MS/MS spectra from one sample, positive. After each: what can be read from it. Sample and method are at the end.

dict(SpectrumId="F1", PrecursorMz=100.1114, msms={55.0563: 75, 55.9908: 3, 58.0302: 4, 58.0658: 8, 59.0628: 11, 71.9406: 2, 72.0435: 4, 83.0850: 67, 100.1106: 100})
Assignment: [M+H]+ of C6H13N, probably Cyclohexylamine, NC1CCCCC1. Retention time: 17 s.

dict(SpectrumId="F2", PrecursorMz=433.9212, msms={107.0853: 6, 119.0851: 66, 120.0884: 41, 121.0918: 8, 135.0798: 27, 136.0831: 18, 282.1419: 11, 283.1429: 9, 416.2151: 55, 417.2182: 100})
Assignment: By mass alone: 119.0851 C9H11+, 107.0853 C8H11+. Retention time: 41 s.

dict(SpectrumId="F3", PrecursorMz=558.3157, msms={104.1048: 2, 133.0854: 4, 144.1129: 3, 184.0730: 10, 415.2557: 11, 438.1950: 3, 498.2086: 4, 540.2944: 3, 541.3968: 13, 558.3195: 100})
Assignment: No annotation. Retention time: 51 s.

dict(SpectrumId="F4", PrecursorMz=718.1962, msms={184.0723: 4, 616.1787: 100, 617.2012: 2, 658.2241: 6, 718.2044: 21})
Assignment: Ranked ion formulas (unconfirmed): C37H36NO12S+, score 0.46. Retention time: 124 s.

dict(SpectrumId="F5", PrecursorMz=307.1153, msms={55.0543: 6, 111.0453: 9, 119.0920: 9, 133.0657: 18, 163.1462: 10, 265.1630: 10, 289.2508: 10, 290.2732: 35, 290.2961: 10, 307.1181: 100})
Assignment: By mass alone: 55.0543 C4H7+. Retention time: 130 s.

dict(SpectrumId="F6", PrecursorMz=760.5802, msms={89.0594: (1, "C4H9O2+"), 133.0857: (2, "C6H13O3+"), 177.1115: (2, "C8H17O4+"), 184.0711: 1, 221.1392: (1, "C10H21O5+"), 503.3067: (1, "C22H47O12+"), 546.3535: 1, 547.3303: (14, "C24H51O13+"), 743.5568: 2, 760.5768: (100, "C38H82NO13+ precursor")})
Assignment: [M+NH4]+ of C38H78O13; a weak lead is CCCCCCCCCCCCCCOCCOCCOCCOCCOCCOCCOCCOCCOCCOCCOCCOCCO or something close to it. (p = 0.54). Retention time: 135 s.
Ranked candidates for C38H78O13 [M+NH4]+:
  0.54 CCCCCCCCCCCCCCOCCOCCOCCOCCOCCOCCOCCOCCOCCOCCOCCOCCO
  0.46 something else

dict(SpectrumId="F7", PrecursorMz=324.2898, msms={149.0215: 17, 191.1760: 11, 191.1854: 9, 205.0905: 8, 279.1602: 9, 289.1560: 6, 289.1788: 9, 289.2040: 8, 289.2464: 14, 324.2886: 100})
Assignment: Ion formula probably C20H38NO2+. Retention time: 135 s.

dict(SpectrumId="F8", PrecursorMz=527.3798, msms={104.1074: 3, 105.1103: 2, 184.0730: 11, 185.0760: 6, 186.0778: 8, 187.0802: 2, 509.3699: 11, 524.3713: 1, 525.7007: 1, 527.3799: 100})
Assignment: Neutral losses: H2O to 509.3699. By mass alone: 104.1074 C5H14NO+. Ranked ion formulas (unconfirmed): C25H56N2O7P+, score 0.13. Retention time: 147 s.

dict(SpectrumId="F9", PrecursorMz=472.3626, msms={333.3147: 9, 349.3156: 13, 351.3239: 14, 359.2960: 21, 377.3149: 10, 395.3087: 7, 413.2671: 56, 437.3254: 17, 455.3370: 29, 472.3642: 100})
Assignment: Neutral losses: H2O + NH3 to 437.3254. Retention time: 216 s.

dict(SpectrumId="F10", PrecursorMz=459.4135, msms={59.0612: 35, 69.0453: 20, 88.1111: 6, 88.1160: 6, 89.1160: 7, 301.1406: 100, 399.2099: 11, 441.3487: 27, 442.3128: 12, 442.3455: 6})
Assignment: By mass alone: 88.1111 C5H14N+, 69.0453 C3H5N2+, 59.0612 C2H7N2+. Retention time: 223 s.

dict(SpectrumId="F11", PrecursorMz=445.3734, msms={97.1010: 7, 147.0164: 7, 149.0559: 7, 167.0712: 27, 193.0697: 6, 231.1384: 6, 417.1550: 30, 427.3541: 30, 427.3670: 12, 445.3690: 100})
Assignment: By mass alone: 97.1010 C7H13+. Retention time: 228 s.

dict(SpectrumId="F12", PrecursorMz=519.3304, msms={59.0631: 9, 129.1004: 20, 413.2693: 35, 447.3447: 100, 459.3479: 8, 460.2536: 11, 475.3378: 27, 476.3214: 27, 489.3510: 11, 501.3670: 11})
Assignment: Neutral losses: HNCO to 476.3214, CO2 to 475.3378, C3H9N to 460.2536. Retention time: 236 s.

dict(SpectrumId="F13", PrecursorMz=691.4229, msms={301.1396: (35, "C16H22NaO4+"), 413.2658: 100, 691.4149: (41, "C40H60NaO8+ precursor")})
Assignment: Ion formula probably C40H60NaO8+. (p = 0.65). Retention time: 300 s.

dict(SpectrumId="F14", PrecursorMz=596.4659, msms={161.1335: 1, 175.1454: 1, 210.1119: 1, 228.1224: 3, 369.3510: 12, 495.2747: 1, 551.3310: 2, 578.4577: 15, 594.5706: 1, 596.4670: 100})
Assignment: Ranked ion formulas (unconfirmed): C38H62NO4+, score 0.82. Assuming C38H62NO4+: fragments: 578.4577 C38H60NO3+, 369.3510 C27H45+, 228.1224 C11H18NO4+, 210.1119 C11H16NO3+. Retention time: 339 s.

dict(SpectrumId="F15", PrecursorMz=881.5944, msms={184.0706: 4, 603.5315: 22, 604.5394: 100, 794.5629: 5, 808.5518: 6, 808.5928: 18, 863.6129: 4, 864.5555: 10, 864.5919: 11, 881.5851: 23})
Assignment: Ion formula probably C45H87NO13P+. The selected precursor is its M+1 isotope peak. (p = 0.83). Retention time: 366 s.

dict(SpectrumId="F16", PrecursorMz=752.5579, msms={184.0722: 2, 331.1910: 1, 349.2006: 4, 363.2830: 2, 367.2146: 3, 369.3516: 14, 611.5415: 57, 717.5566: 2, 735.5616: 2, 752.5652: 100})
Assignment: Ranked ion formulas (unconfirmed): C43H79NO7P+, score 0.63; C45H74N3O6+, score 0.24. If right, neutral C43H78NO7P, [M+H]+. Assuming C43H79NO7P+: main product ions: 611.5415 C41H71O3+, 369.3516 C27H45+. Retention time: 421 s.

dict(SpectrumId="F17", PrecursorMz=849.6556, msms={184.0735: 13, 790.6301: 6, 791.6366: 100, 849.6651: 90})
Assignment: Ion formula probably C50H91NO7P+. The selected precursor is its M+1 isotope peak. Retention time: 463 s.

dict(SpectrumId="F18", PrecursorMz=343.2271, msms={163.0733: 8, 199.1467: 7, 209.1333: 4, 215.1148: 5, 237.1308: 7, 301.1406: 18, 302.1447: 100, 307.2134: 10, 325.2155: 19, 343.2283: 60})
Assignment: Ion formula probably C22H31O3+. Some main peaks are unassigned, so the spectrum may be mixed. Retention time: 513 s.

dict(SpectrumId="F19", PrecursorMz=724.6256, msms={303.2318: 3, 321.2469: 2, 369.3496: (100, "C27H45+"), 370.3553: 10, 371.3599: 7, 633.6403: 3, 664.4520: 4, 689.5891: (11, "C47H77O3+"), 707.5823: 6, 707.6135: 3})
Assignment: Tentatively the lipid CE 20:3;O2 (C47H78O4, [M+NH4]+). (p = 0.57). Retention time: 541 s.

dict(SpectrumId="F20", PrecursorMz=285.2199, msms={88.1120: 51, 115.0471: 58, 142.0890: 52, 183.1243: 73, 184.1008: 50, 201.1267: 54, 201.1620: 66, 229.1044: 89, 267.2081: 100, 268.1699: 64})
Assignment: Neutral losses: H2O to 267.2081. Retention time: 556 s.

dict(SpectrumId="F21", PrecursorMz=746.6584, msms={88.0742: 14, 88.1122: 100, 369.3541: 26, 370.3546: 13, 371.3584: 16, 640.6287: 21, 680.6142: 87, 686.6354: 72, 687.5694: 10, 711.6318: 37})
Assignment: Neutral losses: C2H4O2 to 686.6354. By mass alone: 88.1122 C5H14N+. Retention time: 557 s.

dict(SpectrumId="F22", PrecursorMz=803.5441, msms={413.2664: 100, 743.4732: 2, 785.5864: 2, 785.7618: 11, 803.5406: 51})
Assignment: Ion formula probably C48H76NaO8+. Class: Benzene and substituted derivatives. (p = 0.81). Retention time: 582 s.

dict(SpectrumId="F23", PrecursorMz=1037.8295, msms={59.0621: 2, 925.7316: (2, "C61H97O6+"), 952.7504: (15, "C66H98NO3+"), 955.7583: (1, "C65H99N2O3+"), 977.7361: 9, 978.7224: 1, 993.7148: 1, 1001.7190: 1, 1034.5182: 1, 1037.8300: (100, "C67H109N2O6+ precursor")})
Assignment: Ion formula probably C67H109N2O6+. This ion alone may not settle the call. (p = 0.83). Retention time: 608 s.

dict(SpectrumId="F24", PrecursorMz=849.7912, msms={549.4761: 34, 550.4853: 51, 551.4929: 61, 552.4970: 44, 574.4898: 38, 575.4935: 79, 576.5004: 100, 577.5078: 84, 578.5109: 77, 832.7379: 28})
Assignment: Ion formula probably C54H105O6+. This ion alone may not settle the call. Retention time: 614 s.

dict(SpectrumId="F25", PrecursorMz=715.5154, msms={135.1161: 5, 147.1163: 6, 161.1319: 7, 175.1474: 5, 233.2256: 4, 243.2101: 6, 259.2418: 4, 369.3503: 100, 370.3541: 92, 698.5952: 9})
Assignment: By mass alone: 161.1319 C12H17+, 147.1163 C11H15+. Retention time: 632 s.

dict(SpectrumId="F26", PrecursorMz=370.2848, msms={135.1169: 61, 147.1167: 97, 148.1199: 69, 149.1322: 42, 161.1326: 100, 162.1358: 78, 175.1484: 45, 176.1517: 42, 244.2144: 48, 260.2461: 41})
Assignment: By mass alone: 161.1326 C12H17+, 149.1322 C11H17+, 147.1167 C11H15+, 135.1169 C10H15+. Retention time: 636 s.

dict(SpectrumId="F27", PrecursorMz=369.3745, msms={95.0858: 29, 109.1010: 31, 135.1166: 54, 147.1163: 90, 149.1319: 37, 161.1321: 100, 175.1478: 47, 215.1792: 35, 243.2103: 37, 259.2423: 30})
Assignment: By mass alone: 161.1321 C12H17+, 149.1319 C11H17+, 147.1163 C11H15+, 135.1166 C10H15+, 109.1010 C8H13+, 95.0858 C7H11+. Ranked ion formulas (unconfirmed): C24H49O2+, score 0.36. Retention time: 652 s.

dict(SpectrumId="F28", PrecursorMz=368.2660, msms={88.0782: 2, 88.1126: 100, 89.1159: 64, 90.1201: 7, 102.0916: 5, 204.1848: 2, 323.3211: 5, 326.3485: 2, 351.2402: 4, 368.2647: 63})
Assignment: By mass alone: 102.0916 C5H12NO+, 88.1126 C5H14N+. Retention time: 657 s.

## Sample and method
Organism or sample type: Mus musculus
Time: 24 weeks of age
Treatment: high-fat diet
Material: plasma
Strain: C57BL/6
Data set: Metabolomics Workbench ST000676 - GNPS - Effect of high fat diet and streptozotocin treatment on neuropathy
